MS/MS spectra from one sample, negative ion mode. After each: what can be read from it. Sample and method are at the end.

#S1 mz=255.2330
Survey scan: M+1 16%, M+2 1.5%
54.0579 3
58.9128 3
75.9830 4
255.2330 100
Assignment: Ion formula C16H31O2-; adduct and structure open. It comes off at 1.2 min.

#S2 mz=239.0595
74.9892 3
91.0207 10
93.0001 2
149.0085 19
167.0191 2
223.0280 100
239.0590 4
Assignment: Formula candidates: C11H12ClN2O2- 0.49. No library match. It comes off at 1.6 min.

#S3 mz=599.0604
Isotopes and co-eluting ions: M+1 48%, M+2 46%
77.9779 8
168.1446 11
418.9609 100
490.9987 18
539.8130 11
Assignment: Likely inorganic or metal-containing ion. (p = 0.65). It comes off at 2.0 min.

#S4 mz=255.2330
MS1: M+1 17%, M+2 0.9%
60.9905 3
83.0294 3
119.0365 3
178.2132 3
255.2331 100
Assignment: Ion formula C16H31O2-; adduct and structure open. It comes off at 1.8 min.

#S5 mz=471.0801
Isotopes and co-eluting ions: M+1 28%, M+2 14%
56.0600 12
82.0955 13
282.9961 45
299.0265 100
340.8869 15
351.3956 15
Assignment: Formula candidates: C19H19O14- 0.36. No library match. It comes off at 2.3 min.

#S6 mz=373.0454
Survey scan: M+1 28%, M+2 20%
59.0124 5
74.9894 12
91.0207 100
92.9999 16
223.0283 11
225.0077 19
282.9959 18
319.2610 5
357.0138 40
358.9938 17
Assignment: Formula candidates: C12H13N4O8S- 0.36. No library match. It comes off at 2.2 min.

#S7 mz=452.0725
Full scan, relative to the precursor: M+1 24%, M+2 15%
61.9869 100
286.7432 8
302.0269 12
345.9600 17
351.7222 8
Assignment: Likely inorganic or metal-containing ion. (p = 0.80). It comes off at 2.3 min.

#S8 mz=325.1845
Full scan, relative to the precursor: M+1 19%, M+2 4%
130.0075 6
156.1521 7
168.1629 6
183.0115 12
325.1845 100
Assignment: Best ion formula, uncertain: C18H29O3S-. This scan alone may not settle the call. It comes off at 1.9 min.

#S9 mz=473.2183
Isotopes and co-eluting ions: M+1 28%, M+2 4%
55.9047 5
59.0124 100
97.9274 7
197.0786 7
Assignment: Best ion formula, uncertain: C26H33O8-. This scan alone may not settle the call. It comes off at 1.6 min.

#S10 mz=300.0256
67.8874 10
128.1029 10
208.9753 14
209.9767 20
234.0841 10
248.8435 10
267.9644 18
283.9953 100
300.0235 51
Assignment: Formula candidates: C16H11ClNOS- 0.19. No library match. It comes off at 2.4 min.

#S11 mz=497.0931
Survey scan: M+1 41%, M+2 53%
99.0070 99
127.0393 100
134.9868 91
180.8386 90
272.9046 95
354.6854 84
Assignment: Likely inorganic or metal-containing ion. (p = 0.65). It comes off at 2.2 min.

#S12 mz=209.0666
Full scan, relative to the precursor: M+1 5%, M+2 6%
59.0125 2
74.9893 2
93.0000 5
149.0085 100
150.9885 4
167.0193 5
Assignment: Formula candidates: C6H8F3N4O- 0.69. If right, neutral C6H9F3N4O, [M-H]-. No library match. It comes off at 2.4 min.

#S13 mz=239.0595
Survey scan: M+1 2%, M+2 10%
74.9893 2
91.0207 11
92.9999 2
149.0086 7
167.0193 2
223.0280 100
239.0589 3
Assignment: Formula candidates: C11H12ClN2O2- 0.17. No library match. It comes off at 2.1 min.

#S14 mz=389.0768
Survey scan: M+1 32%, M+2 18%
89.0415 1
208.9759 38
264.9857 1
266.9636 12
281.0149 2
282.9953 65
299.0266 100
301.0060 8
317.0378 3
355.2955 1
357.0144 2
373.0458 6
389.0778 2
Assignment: Formula candidates: C13H17N4O8S- 0.42. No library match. It comes off at 2.1 min.

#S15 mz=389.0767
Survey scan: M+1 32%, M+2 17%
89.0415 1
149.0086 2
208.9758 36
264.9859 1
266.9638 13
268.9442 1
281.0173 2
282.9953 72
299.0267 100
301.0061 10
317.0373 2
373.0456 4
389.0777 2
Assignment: Formula candidates: C13H17N4O8S- 0.40. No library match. It comes off at 2.3 min.

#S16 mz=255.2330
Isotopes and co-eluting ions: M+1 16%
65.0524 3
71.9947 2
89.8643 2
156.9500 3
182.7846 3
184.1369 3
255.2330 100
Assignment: Best ion formula, uncertain: C16H31O2-. It comes off at 2.2 min.

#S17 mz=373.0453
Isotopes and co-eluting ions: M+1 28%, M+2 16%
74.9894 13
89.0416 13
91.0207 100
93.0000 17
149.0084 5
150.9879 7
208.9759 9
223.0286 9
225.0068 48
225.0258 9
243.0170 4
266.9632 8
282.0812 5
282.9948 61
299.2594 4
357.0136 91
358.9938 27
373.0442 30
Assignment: Formula candidates: C12H13N4O8S- 0.17. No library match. It comes off at 2.0 min.

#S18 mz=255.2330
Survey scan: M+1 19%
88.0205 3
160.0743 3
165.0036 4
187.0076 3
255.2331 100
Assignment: Best ion formula, uncertain: C16H31O2-. It comes off at 1.3 min.

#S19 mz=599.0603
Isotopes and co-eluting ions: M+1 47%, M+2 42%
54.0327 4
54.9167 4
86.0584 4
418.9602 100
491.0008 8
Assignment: Likely inorganic or metal-containing ion. (p = 0.65). It comes off at 2.3 min.

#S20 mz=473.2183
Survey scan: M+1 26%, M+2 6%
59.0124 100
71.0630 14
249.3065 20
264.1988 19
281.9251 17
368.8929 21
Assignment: Best ion formula, uncertain: C26H33O8-. It comes off at 1.8 min.

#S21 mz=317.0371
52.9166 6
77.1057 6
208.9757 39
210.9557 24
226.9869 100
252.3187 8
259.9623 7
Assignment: Likely inorganic or metal-containing ion. (p = 0.80). It comes off at 1.2 min.

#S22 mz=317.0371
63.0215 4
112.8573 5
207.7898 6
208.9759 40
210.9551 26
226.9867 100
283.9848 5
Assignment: Likely inorganic or metal-containing ion. (p = 0.80). It comes off at 2.2 min.

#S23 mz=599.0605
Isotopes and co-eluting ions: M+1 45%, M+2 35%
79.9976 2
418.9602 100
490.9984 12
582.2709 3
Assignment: Likely inorganic or metal-containing ion. (p = 0.65). It comes off at 2.5 min.

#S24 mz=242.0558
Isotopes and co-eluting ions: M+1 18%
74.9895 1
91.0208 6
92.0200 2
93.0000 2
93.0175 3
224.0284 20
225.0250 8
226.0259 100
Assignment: Formula candidates: C12H8N3O3- 0.12. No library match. It comes off at 2.2 min.

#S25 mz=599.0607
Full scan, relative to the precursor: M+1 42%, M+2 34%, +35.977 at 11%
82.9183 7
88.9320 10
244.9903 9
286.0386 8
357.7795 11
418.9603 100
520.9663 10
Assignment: Likely inorganic or metal-containing ion. (p = 0.65). It comes off at 2.2 min.

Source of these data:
Sample origin: Homo sapiens
Mass spectrometer: Thermo Scientific Q Exactive Orbitrap
Preparation in this study: 40 µL CSF extracted with cold MeOH:MeCN:H2O (5:3:2), shaken, centrifuged; supernatant analysed by UHPLC-MS on Q Exactive or Exploris 120, positive and negative modes, metabolomics, lipidomics and oxylipin panels.
This injection: time: run-in start (before transplantation); treatment: intracerebroventricular transplantation of allogeneic neural stem cells; material: cerebrospinal fluid; method: lipidomics negative mode; clinical group: secondary progressive multiple sclerosis
Data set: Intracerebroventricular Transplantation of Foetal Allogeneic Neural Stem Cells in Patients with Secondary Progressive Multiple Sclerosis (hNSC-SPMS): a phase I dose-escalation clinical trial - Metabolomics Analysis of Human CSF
